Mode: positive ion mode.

{"spectrum": 1, "z": "1+", "precursorMz": 194.1200, "x": [194.118,135.044,89.060,170.973,58.066,133.086,107.049,141.971,121.101,142.978,161.059,171.038,135.080,149.060,105.070,107.086,136.047,188.924], "i": [100,49,32,16,13,8,7,6,6,6,6,5,5,5,3,3,3,2], "ann": ["precursor","C8H7O2+","","","C3H8N+","","C7H7O+","","C9H13+","","","","C9H11O+","C9H9O2+","C8H9+","C8H11+","",""]}
Result: Likely formula C11H15NO2 ([M+H]+, ion C11H16NO2+). Estimated probability 0.84. tR 0.0 min.

{"spectrum": 2, "z": "1+", "precursorMz": 315.1220, "x": [149.060,105.034,150.063,106.037], "i": [100,16,11,1], "ann": ["C9H9O2+ (*CCOC(=O)c1ccccc1)","C7H5O+ benzoyl","",""]}
Result: [M+H]+ of C18H18O5, probably Diethylene glycol dibenzoate, O=C(OCCOCCOC(=O)c1ccccc1)c1ccccc1. Estimated probability 0.84. tR 0.2 min.
Ranked candidates for C18H18O5 [M+H]+: Diethylene glycol dibenzoate, O=C(OCCOCCOC(=O)c1ccccc1)c1ccccc1 (0.84); something else (0.16)

{"spectrum": 3, "z": "1+", "precursorMz": 211.0964, "x": [149.060,105.034,150.063,106.037,95.049,99.044,146.030,109.101,95.086,193.122,133.101,123.081,107.085,211.095,125.060,135.117,151.112,81.070], "i": [100,64,13,5,4,3,3,2,2,2,2,2,2,1,1,1,1,1], "ann": ["C9H9O2+","C7H5O+","","","C6H7O+","","","","","","","","","precursor","","","",""]}
Result: [M+H]+ of C11H14O4; a weak lead is 2-(2-Hydroxyethoxy)ethyl benzoate, O=C(OCCOCCO)c1ccccc1 or something close to it. Class: Benzene and substituted derivatives. Estimated probability 0.52. tR 0.2 min.
Ranked candidates for C11H14O4 [M+H]+: 2-(2-Hydroxyethoxy)ethyl benzoate, O=C(OCCOCCO)c1ccccc1 (0.44); something else (0.56)

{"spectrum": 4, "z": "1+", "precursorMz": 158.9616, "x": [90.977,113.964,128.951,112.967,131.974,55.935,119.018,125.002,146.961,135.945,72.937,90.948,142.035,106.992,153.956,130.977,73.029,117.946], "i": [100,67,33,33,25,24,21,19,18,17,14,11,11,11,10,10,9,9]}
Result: Reads as inorganic or metal-containing ion. Estimated probability 0.80. tR 0.2 min.

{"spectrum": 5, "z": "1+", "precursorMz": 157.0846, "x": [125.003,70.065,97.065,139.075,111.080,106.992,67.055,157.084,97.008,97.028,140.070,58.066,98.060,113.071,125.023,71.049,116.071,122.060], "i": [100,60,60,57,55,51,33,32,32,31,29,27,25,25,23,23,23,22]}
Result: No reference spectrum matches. Formula: undetermined. Fragments with one fitting formula: 116.071 C5H10NO2+, 113.071 C5H9N2O+, 71.049 C4H7O+, 67.055 C5H7+. tR 0.4 min.

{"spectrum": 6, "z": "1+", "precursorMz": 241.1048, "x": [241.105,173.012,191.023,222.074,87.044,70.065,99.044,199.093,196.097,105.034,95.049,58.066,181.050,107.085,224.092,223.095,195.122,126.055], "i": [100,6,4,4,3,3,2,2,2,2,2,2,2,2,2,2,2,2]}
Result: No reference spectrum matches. Formula: undetermined. Neutral losses: H2O to 223.095, C2H2O to 199.093. Fragments with one fitting formula: 87.044 C4H7O2+, 70.065 C4H8N+, 58.066 C3H8N+. Commonly read as 70.065 (proline immonium), though other structures fit. tR 0.5 min.

{"spectrum": 7, "z": "1+", "precursorMz": 248.1856, "x": [167.107,85.065,124.087,173.012,161.096,213.076,99.044,121.101,107.085,109.065,176.119,153.055,191.022,195.101,149.096,93.070,97.065,111.044], "i": [100,42,31,29,29,26,25,23,22,21,20,19,17,17,16,11,10,10], "ann": ["C10H15O2+","C5H9O+","","","","","C5H7O2+","C9H13+","C8H11+","C7H9O+","C12H16O+•","","","","C10H13O+","C7H9+","C6H9O+","C6H7O2+"]}
Result: Likely formula C12H22O4 ([M+NH4]+, ion C12H26NO4+). This scan alone may not settle the call. Estimated probability 0.86. tR 0.5 min.

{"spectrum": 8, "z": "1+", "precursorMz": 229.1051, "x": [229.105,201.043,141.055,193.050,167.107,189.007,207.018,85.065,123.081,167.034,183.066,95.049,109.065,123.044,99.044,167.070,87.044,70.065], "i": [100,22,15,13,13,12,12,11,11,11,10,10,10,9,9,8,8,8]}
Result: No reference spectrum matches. Formula: undetermined. Fragments with one fitting formula: 87.044 C4H7O2+, 70.065 C4H8N+. Commonly read as 70.065 (proline immonium), though other structures fit. tR 0.6 min.

{"spectrum": 9, "z": "1+", "precursorMz": 360.1805, "x": [163.075,105.033,149.060,181.050,164.079,137.060,203.052,140.068,85.028,123.044,213.042,191.034,106.037,163.036], "i": [100,34,16,13,12,6,6,5,5,4,3,3,3,3], "ann": ["C10H11O2+","C7H5O+","C9H9O2+","C9H9O4+","","C8H9O2+","","","C4H5O2+","C7H7O2+","","","",""]}
Result: [M+NH4]+ of C20H22O5; best candidate, uncertain: Di(propylene glycol) dibenzoate, CC(COCC(C)OC(=O)c1ccccc1)OC(=O)c1ccccc1. Class: Benzene and substituted derivatives. Estimated probability 0.61. tR 0.6 min.
Ranked candidates for C20H22O5 [M+NH4]+: Di(propylene glycol) dibenzoate, CC(COCC(C)OC(=O)c1ccccc1)OC(=O)c1ccccc1 (0.61); 2-(2-benzoyloxypropoxy)propyl benzoate, CC(COC(=O)c1ccccc1)OCC(C)OC(=O)c1ccccc1 (0.14); 2-(1-benzoyloxypropan-2-yloxy)propyl benzoate, CC(COC(=O)c1ccccc1)OC(C)COC(=O)c1ccccc1 (0.06); 3-(3-benzoyloxypropoxy)propyl benzoate, O=C(OCCCOCCCOC(=O)c1ccccc1)c1ccccc1 (0.04); something else (0.15)

{"spectrum": 10, "z": "1+", "precursorMz": 181.0857, "x": [135.080,181.085,121.065,163.075,123.044,99.044,137.060,111.968,95.049,105.034,93.070,139.075,107.085,56.965,79.054,85.029,109.065,111.081], "i": [100,83,66,60,53,48,47,47,43,43,41,37,36,27,26,22,19,19], "ann": ["C9H11O+","precursor","C8H9O+","C10H11O2+","C7H7O2+","C5H7O2+","C8H9O2+","","C6H7O+","C7H5O+","C7H9+","C8H11O2+","C8H11+","","C6H7+","C4H5O2+","C7H9O+","C7H11O+"]}
Result: Composition C10H13O3+; not identified further. This scan alone may not settle the call. Estimated probability 0.97. tR 0.6 min.

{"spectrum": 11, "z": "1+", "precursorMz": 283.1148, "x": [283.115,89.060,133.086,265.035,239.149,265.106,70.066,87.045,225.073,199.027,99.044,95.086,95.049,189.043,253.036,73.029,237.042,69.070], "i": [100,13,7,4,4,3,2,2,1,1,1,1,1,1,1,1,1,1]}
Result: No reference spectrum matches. Formula: undetermined. Neutral losses: H2O to 265.106. Fragments with one fitting formula: 95.086 C7H11+, 89.060 C4H9O2+, 87.045 C4H7O2+, 73.029 C3H5O2+, 70.066 C4H8N+, 69.070 C5H9+. Commonly read as 89.060 (polyethylene glycol unit), 70.066 (proline immonium), though other structures fit. tR 0.7 min.

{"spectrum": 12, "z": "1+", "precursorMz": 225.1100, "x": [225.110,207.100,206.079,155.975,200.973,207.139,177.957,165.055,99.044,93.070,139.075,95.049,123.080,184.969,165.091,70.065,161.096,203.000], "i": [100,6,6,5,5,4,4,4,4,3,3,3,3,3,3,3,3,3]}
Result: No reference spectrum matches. Formula: undetermined. Neutral losses: H2O to 207.100. Fragments with one fitting formula: 70.065 C4H8N+. Commonly read as 70.065 (proline immonium), though other structures fit. tR 0.7 min.

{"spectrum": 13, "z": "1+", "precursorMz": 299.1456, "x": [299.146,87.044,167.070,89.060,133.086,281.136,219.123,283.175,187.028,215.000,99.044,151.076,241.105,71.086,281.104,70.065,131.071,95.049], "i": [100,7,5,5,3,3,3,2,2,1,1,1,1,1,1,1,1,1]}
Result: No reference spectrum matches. Formula candidates: C10H23N2O8+ 0.12. Neutral losses: H2O to 281.136. Fragments with one fitting formula: 133.086 C6H13O3+, 131.071 C6H11O3+, 89.060 C4H9O2+, 87.044 C4H7O2+, 71.086 C5H11+, 70.065 C4H8N+. Commonly read as 133.086 (polyethylene glycol unit), 89.060 (polyethylene glycol unit), though other structures fit. tR 0.7 min.

{"spectrum": 14, "z": "1+", "precursorMz": 302.1955, "x": [102.091,302.195,123.117,151.039,62.061,123.044,81.070,103.095,147.044,139.039,128.107,181.050,84.081,187.028,165.055,89.023,193.050,124.120], "i": [100,58,26,22,6,6,5,5,4,3,3,3,3,2,2,2,2,2], "ann": ["C5H12NO+","precursor","C9H15+","C8H7O3+","C2H8NO+","C7H7O2+","C6H9+","","","","","","","","","","",""]}
Result: [M+H]+ of C15H27NO5, probably CC1(C)CC(OC(=O)CCC(=O)O)CC(C)(C)N1CCO. Estimated probability 0.71. tR 0.7 min.
Ranked candidates for C15H27NO5 [M+H]+: CC1(C)CC(OC(=O)CCC(=O)O)CC(C)(C)N1CCO (0.71); something else (0.29)

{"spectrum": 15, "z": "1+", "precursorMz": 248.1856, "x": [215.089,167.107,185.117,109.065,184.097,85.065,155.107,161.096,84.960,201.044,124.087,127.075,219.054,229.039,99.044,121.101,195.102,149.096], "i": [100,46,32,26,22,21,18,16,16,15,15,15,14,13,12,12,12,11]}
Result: Likely formula C12H22O4 ([M+NH4]+, ion C12H26NO4+). tR 0.7 min.

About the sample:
Species: Homo sapiens
Acquired on: Q Exactive
Study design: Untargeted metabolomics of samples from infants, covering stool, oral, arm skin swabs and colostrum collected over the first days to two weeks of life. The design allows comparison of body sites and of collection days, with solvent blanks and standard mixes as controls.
Extract: ethanol-water (9:1)
Material: arm skin swab
Method: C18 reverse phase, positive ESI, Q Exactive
Time: day 7
Tags: SEED, untargeted metabolomics, fecal
Repository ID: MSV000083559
